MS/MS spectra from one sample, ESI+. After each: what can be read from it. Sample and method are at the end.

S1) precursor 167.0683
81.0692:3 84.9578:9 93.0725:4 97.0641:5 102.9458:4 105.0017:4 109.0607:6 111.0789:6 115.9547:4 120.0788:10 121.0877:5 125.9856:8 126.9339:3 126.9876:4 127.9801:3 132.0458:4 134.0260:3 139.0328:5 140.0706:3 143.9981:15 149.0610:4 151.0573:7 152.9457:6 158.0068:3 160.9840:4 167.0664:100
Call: Tentative composition C7H12NaO3+. This ion alone may not settle the call. RT 34 s.

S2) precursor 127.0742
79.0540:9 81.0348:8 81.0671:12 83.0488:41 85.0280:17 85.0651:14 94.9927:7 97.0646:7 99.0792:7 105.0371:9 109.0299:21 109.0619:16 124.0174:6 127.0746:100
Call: Precursor loses CO to 99.0792, C3H6 to 85.0280. Small ions: 97.0646 C6H9O+, 85.0651 C5H9O+, 85.0280 C4H5O2+, 83.0488 C5H7O+, 79.0540 C6H7+. Formula: undetermined. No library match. RT 32 s.

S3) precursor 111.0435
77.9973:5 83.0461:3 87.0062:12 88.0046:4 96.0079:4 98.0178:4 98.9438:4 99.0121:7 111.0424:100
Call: Composition C6H7O2+; not identified further. A better scan would help confirm this. RT 36 s.
